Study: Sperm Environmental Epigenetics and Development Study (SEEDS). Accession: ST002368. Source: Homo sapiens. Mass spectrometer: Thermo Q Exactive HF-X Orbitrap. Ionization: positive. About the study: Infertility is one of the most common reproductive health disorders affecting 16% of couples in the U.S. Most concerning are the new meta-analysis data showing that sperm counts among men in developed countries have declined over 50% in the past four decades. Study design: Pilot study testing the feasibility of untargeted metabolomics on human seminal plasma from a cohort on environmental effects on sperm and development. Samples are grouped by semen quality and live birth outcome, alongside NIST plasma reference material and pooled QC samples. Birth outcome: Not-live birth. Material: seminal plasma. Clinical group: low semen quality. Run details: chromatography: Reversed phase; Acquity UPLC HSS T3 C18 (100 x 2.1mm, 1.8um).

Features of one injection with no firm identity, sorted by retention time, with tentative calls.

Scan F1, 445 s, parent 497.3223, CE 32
72.081=7 "C4H10N+"|84.081=37 "C5H10N+"|86.096=10 "C5H12N+"|110.072=8|112.113=7 "C7H14N+"|119.086=5 "C9H11+"
128.070=4 "C6H10NO2+"|129.103=4 "C6H13N2O+"|140.071=21 "C7H10NO2+"|147.114=5|155.117=7 "C8H15N2O+"|156.101=4 "C8H14NO2+"
181.098=9 "C9H13N2O2+"|201.126=5|435.320=7|461.302=9 "C26H41N2O5+ (2 H2O lost)"|462.286=14 "C26H40NO6+ (H2O + NH3 lost)"|479.312=100 "C26H43N2O6+ (H2O lost)"
What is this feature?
Tentative composition C26H45N2O7+. (p = 0.83) The spectrum may be mixed.

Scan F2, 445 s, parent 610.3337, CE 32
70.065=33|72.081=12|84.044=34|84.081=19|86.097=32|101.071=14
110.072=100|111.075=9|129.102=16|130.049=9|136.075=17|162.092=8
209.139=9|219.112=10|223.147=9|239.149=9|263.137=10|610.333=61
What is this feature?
Fragments with one fitting formula: 129.102 C6H13N2O+, 110.072 C5H8N3+, 101.071 C4H9N2O+, 86.097 C5H12N+, 84.081 C5H10N+, 84.044 C4H6NO+, 72.081 C4H10N+, 70.065 C4H8N+. The spectrum may be mixed.

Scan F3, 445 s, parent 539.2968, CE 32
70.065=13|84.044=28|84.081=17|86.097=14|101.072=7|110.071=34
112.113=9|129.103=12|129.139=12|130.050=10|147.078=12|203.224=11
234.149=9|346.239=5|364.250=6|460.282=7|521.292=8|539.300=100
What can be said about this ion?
Fragments with one fitting formula: 130.050 C5H8NO3+, 129.139 C7H17N2+, 129.103 C6H13N2O+, 112.113 C7H14N+, 110.071 C5H8N3+, 86.097 C5H12N+, 84.081 C5H10N+, 84.044 C4H6NO+, 70.065 C4H8N+. The spectrum may be mixed.

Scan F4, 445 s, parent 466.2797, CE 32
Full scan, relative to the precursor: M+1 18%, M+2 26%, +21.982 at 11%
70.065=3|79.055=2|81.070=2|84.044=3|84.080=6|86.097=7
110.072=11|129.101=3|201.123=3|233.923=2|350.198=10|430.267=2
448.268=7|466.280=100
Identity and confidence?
Neutral losses: H2O to 448.268. Fragments with one fitting formula: 86.097 C5H12N+, 84.080 C5H10N+, 84.044 C4H6NO+, 81.070 C6H9+, 70.065 C4H8N+.

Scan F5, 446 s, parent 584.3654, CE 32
70.065=46 "C4H8N+"|72.081=36 "C4H10N+"|84.045=38 "C4H6NO+"|84.081=23 "C5H10N+"|86.097=49 "C5H12N+"|88.039=11 "C3H6NO2+"
101.071=15 "C4H9N2O+"|110.071=100 "C5H8N3+"|120.080=18 "C8H10N+"|129.102=19 "C6H13N2O+"|136.077=12 "C8H10NO+"|156.076=11 "C6H10N3O2+"
185.001=12|201.126=20 "C12H15N3+•"|408.084=12|426.097=15|566.347=20|584.365=41 "C28H50N5O8+ precursor"
Which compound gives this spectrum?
Tentative composition C28H50N5O8+. (p = 0.51) The spectrum may be mixed.

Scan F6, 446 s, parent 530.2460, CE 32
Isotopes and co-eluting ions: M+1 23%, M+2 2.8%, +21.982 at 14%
55.055=5 "C4H7+"|72.081=100 "C4H10N+"|87.055=7 "C3H7N2O+"|113.071=11 "C5H9N2O+"|148.060=11 "C5H10NO4+"|152.070=6 "C8H10NO2+"
157.061=9 "C6H9N2O3+"|185.055=4 "C7H9N2O4+"|195.114=5 "C10H15N2O2+"|212.140=45 "C10H18N3O2+"|239.103=10 "C11H15N2O4+"|240.134=47 "C11H18N3O3+"
247.129=29 "C10H19N2O5+"|251.138=5|256.129=41 "C11H18N3O4+"|284.124=43 "C12H18N3O5+"|355.196=9 "C15H31O9+ (C7H5N5O lost)"|383.193=11
Annotation?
Ion C22H36N5O10+, likely [M+H]+ of C22H35N5O10; structure open. This spectrum alone may not be enough to confirm it. (p = 0.70)

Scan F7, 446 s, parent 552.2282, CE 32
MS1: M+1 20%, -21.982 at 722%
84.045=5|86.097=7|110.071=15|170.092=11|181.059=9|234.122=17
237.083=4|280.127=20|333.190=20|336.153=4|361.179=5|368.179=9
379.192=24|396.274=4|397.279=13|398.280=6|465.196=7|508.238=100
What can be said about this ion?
Neutral losses: CO2 to 508.238. Fragments with one fitting formula: 170.092 C7H12N3O2+, 110.071 C5H8N3+, 86.097 C5H12N+. Formula candidates: C20H40N3NaO11P+ (score 0.09, explains 96%); C23H39N5NaO5S2+ (score 0.08, explains 100%).

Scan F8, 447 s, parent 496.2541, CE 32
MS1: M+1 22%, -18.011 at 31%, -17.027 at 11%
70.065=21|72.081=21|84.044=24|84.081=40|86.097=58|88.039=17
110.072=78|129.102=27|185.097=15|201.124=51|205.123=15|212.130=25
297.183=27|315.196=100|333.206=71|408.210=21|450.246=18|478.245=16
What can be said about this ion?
Fragments with one fitting formula: 129.102 C6H13N2O+, 86.097 C5H12N+, 84.081 C5H10N+, 84.044 C4H6NO+, 72.081 C4H10N+, 70.065 C4H8N+.

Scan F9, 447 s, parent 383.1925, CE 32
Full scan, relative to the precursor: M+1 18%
72.081=100 "C4H10N+"|84.044=4 "C4H6NO+"|87.056=11 "C3H7N2O+"|110.071=5 "C5H8N3+"|113.071=7 "C5H9N2O+"|152.071=3
156.077=3|157.061=10 "C6H9N2O3+"|185.056=7 "C7H9N2O4+ (C10H18N2O2 lost)"|195.113=4 "C10H15N2O2+ (C7H12N2O4 lost)"|212.140=33 "C10H18N3O2+ (C7H9NO4 lost)"|239.103=12 "C11H15N2O4+ (C6H12N2O2 lost)"
240.133=18|256.129=59 "C11H18N3O4+ (C6H9NO2 lost)"|256.192=3|284.125=37 "C12H18N3O5+ (C5H9NO lost)"|351.237=5|383.196=12 "C17H27N4O6+ precursor"
Best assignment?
Tentative composition C17H27N4O6+. (p = 0.65)

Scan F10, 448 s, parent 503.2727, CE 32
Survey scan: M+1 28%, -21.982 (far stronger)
51.028=3|51.034=2|72.081=2|86.097=2|110.071=2|317.184=6 "C16H26N2NaO3+ (C9H14O4 lost)"
329.183=5 "C17H26N2NaO3+ (C8H14O4 lost)"|343.199=2|358.233=1|441.273=31 "C24H38N2NaO4+ (CH2O3 lost)"|442.259=2|459.283=100 "C24H40N2NaO5+ (CO2 lost)"
460.283=1|503.274=25 "C25H40N2NaO7+ precursor"
Best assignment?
Tentative composition C25H40N2NaO7+. Another ion of the same compound would help confirm this. (p = 0.88)

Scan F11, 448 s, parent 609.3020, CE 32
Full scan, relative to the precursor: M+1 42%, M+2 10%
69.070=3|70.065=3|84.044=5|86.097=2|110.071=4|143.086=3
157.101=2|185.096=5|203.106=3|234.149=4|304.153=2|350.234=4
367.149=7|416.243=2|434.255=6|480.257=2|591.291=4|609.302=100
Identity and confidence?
Neutral losses: H2O to 591.291. Formula candidates: C30H45N2O11+ (score 0.83, explains 91%). If right, neutral C30H44N2O11, [M+H]+. Assuming C30H45N2O11+: fragment formulas: 591.291 C30H43N2O10+, 434.255 C24H36NO6+, 416.243 C24H34NO5+, 367.149 C17H23N2O7+, 350.234 C20H32NO4+, 234.149 C14H20NO2+, 203.106 C13H15O2+, 185.096 C13H13O+, 157.101 C12H13+, 143.086 C11H11+, 86.097 C5H12N+, 84.044 C4H6NO+, 70.065 C4H8N+, 69.070 C5H9+.

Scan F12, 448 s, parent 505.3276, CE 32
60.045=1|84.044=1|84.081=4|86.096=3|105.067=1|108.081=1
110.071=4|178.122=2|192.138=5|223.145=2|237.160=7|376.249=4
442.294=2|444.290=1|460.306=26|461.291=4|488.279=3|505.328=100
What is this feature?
Neutral losses: CH3NO to 460.306. Fragments with one fitting formula: 110.071 C5H8N3+, 108.081 C7H10N+, 86.096 C5H12N+, 84.081 C5H10N+, 84.044 C4H6NO+, 60.045 C2H6NO+. Formula candidates: C28H45N2O6+ (score 0.48, explains 75%). The spectrum may be mixed.

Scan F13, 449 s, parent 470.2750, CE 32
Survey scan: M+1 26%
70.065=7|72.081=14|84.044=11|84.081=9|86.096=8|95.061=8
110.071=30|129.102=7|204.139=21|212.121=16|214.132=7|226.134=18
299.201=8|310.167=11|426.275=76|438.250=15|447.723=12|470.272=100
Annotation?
Neutral losses: CH4O to 438.250. Fragments with one fitting formula: 129.102 C6H13N2O+, 110.071 C5H8N3+, 95.061 C5H7N2+, 86.096 C5H12N+, 84.081 C5H10N+, 84.044 C4H6NO+, 72.081 C4H10N+, 70.065 C4H8N+.

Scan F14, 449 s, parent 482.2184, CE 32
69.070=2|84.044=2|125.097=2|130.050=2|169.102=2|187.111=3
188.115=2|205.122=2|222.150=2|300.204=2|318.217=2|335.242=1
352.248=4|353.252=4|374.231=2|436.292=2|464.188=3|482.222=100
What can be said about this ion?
Fragments with one fitting formula: 130.050 C5H8NO3+, 84.044 C4H6NO+, 69.070 C5H9+. The spectrum may be mixed.

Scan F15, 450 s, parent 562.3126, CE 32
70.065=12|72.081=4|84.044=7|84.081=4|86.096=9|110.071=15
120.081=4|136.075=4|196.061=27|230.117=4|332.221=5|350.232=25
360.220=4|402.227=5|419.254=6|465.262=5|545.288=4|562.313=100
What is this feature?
Formula candidates: C29H44N3O8+ (score 0.85, explains 92%). Assuming C29H44N3O8+: peaks explained: 545.288 C29H41N2O8+, 419.254 C23H35N2O5+, 402.227 C23H32NO5+, 350.232 C20H32NO4+, 332.221 C20H30NO3+, 196.061 C9H10NO4+, 136.075 C8H10NO+, 120.081 C8H10N+, 110.071 C5H8N3+, 86.096 C5H12N+, 84.081 C5H10N+, 84.044 C4H6NO+, 72.081 C4H10N+, 70.065 C4H8N+. The spectrum may be mixed.

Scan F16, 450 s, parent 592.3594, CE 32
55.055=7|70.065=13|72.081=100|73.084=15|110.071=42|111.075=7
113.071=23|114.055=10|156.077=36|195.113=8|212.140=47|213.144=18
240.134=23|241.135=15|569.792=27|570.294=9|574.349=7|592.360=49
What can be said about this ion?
Formula candidates: C31H50N3O8+ (score 0.77, explains 75%). If right, neutral C31H49N3O8, [M+H]+. Assuming C31H50N3O8+: assigned ions: 574.349 C31H48N3O7+, 241.135 C15H17N2O+, 240.134 C11H18N3O3+, 212.140 C10H18N3O2+, 195.113 C10H15N2O2+, 156.077 C6H10N3O2+, 114.055 C5H8NO2+, 113.071 C5H9N2O+, 110.071 C5H8N3+, 72.081 C4H10N+, 70.065 C4H8N+, 55.055 C4H7+. The spectrum may be mixed.

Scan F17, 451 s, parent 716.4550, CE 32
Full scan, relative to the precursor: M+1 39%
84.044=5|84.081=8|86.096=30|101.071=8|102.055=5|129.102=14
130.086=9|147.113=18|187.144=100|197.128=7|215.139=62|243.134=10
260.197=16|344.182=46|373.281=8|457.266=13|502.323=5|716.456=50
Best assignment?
Fragments with one fitting formula: 147.113 C6H15N2O2+, 130.086 C6H12NO2+, 129.102 C6H13N2O+, 101.071 C4H9N2O+, 86.096 C5H12N+, 84.081 C5H10N+.

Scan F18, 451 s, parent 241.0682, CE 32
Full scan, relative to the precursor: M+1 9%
55.054=2|83.010=3|95.086=2|141.155=2|159.065=27 "C7H11O4+ (C2H3NaO2 lost)"|181.047=90 "C7H10NaO4+ (C2H4O2 lost)"
183.912=9|201.923=3|211.028=3|223.163=5|227.020=10|227.937=3
229.002=13|241.069=100 "C9H14NaO6+ precursor"
What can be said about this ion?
[M+Na]+ of C9H14O6, probably triacetin, CC(=O)OCC(COC(C)=O)OC(C)=O. A better scan would help confirm this. (p = 0.79).
Structure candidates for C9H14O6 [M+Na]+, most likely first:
  0.79 triacetin, CC(=O)OCC(COC(C)=O)OC(C)=O
  0.03 1,1-diacetyloxypropan-2-yl acetate, CC(=O)OC(C)C(OC(C)=O)OC(C)=O
  0.18 none of these

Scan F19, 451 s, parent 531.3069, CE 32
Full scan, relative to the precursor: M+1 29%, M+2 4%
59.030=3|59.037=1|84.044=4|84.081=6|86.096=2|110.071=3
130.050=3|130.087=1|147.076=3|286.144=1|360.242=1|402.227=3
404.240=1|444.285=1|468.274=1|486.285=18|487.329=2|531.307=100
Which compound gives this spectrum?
Neutral losses: CH3NO to 486.285. Fragments with one fitting formula: 147.076 C5H11N2O3+, 130.087 C6H12NO2+, 130.050 C5H8NO3+, 110.071 C5H8N3+, 86.096 C5H12N+, 84.081 C5H10N+, 84.044 C4H6NO+.

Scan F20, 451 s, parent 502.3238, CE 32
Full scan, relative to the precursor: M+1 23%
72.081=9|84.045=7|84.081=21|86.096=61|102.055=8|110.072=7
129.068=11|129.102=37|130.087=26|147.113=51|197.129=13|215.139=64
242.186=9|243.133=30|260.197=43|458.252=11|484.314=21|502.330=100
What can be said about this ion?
Neutral losses: H2O to 484.314. Formula candidates: C23H44N5O7+ (score 0.68, explains 92%). If right, neutral C23H43N5O7, [M+H]+. Assuming C23H44N5O7+: peaks explained: 484.314 C23H42N5O6+, 260.197 C12H26N3O3+, 242.186 C12H24N3O2+, 215.139 C10H19N2O3+, 197.129 C10H17N2O2+, 147.113 C6H15N2O2+, 130.087 C6H12NO2+, 129.102 C6H13N2O+, 110.072 C5H8N3+, 102.055 C4H8NO2+, 86.096 C5H12N+, 84.081 C5H10N+, 84.045 C4H6NO+, 72.081 C4H10N+. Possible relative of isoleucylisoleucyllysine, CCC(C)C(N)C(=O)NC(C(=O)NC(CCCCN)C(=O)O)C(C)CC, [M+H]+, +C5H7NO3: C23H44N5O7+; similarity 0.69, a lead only.

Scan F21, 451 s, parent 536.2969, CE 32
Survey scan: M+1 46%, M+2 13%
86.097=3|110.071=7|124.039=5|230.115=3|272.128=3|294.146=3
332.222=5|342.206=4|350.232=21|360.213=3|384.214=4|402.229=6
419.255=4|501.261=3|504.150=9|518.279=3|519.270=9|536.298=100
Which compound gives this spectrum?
Neutral losses: NH3 to 519.270, H2O + NH3 to 501.261. Fragments with one fitting formula: 124.039 C6H6NO2+, 110.071 C5H8N3+, 86.097 C5H12N+.

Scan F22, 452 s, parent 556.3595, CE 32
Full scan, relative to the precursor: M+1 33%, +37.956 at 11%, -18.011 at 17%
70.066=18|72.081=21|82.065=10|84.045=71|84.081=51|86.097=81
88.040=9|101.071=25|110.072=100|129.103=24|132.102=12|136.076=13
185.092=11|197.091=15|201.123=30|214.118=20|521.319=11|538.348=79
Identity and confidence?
Neutral losses: H2O to 538.348. Formula candidates: C28H50N3O8+ (score 0.90, explains 85%). If right, neutral C28H49N3O8, [M+H]+. Assuming C28H50N3O8+: main product ions: 538.348 C28H48N3O7+, 214.118 C9H16N3O3+, 201.123 C9H17N2O3+, 185.092 C8H13N2O3+, 136.076 C8H10NO+, 132.102 C6H14NO2+, 129.103 C6H13N2O+, 110.072 C5H8N3+, 101.071 C4H9N2O+, 88.040 C3H6NO2+, 86.097 C5H12N+, 84.081 C5H10N+, 84.045 C4H6NO+, 82.065 C5H8N+, 72.081 C4H10N+, 70.066 C4H8N+.

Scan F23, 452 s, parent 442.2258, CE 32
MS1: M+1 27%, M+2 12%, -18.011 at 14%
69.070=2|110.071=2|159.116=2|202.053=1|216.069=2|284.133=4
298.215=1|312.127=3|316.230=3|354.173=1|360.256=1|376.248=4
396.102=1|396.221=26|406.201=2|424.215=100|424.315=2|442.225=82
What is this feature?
Neutral losses: H2O to 424.215, CH2O2 to 396.221. Formula candidates: C22H36NO6S+ (score 0.80, explains 78%). If right, neutral C22H35NO6S, [M+H]+. Assuming C22H36NO6S+: fragments: 424.215 C22H34NO5S+, 396.221 C21H34NO4S+, 376.248 C22H34NO4+.

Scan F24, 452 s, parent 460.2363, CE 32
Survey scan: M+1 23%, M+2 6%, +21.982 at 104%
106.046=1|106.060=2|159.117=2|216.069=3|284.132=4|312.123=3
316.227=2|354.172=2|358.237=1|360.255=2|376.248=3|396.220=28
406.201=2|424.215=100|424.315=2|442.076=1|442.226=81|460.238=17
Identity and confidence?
Neutral losses: H2O to 442.226, 2 H2O to 424.215, CH2O2 + H2O to 396.220. Formula candidates: C22H38NO7S+ (score 0.70, explains 87%); C24H35N3O4P+ (score 0.13, explains 87%). If right, neutral C22H37NO7S, [M+H]+. Assuming C22H38NO7S+: assigned ions: 442.226 C22H36NO6S+, 424.215 C22H34NO5S+, 396.220 C21H34NO4S+, 284.132 C14H22NO3S+.

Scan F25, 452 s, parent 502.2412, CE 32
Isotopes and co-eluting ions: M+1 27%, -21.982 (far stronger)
72.081=7 "C4H10N+"|84.081=9 "C5H10N+"|86.097=23 "C5H12N+"|109.026=6 "C4H6NaO2+"|110.071=9|129.102=13
130.086=7 "C6H12NO2+"|147.113=14|215.139=18|243.133=8|260.197=12|339.193=8 "C20H28NaO3+ (C5H9NO5 lost)"
354.204=15 "C20H29NNaO3+ (C5H8O5 lost)"|372.215=32 "C20H31NNaO4+ (C5H6O4 lost)"|396.252=16 "C23H35NNaO3+ (C2H2O5 lost)"|414.262=55 "C23H37NNaO4+ (C2O4 lost)"|440.240=40 "C24H35NNaO5+ (CH2O3 lost)"|458.252=100 "C24H37NNaO6+ (CO2 lost)"
What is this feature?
Ion C25H37NNaO8+, likely [M+Na]+ of C25H37NO8; structure open. (p = 0.76)
